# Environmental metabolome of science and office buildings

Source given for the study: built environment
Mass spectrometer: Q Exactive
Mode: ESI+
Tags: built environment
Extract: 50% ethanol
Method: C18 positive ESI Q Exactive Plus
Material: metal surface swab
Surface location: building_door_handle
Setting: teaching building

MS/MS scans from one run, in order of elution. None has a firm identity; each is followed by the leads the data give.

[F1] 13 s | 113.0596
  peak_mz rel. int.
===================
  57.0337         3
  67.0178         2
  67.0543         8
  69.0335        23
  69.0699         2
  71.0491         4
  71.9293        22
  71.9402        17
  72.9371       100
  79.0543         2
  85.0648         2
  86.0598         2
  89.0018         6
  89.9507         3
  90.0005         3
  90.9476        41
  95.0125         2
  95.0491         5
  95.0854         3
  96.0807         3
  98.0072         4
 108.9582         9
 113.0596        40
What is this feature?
Ion formula C6H9O2+; adduct and structure open. A better scan would help confirm this. Some main peaks are unassigned, so the spectrum may be mixed.

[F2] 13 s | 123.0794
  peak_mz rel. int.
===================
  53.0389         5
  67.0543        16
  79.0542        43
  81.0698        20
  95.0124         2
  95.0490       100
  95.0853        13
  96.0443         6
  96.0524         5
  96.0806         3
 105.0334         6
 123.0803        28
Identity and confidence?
Likely formula C8H10O ([M+H]+, ion C8H11O+). (p = 0.76).
Fragment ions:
53.0389: C4H5+ loss of C4H6O
67.0543: C5H7+ loss of C3H4O
79.0542: C6H7+ loss of C2H4O
81.0698: C6H9+ loss of C2H2O
95.0490: C6H7O+ loss of C2H4
95.0853: C7H11+ loss of CO
123.0803: precursor

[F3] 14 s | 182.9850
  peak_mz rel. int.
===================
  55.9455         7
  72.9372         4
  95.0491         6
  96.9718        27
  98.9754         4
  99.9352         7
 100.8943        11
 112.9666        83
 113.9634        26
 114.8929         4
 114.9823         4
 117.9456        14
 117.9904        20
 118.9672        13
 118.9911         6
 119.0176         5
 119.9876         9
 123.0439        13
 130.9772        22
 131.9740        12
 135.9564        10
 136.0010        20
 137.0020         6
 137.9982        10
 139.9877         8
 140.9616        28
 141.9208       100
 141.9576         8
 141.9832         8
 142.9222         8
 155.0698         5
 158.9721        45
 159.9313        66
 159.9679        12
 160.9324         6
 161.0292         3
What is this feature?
Likely inorganic or metal-containing ion. (p = 0.80)
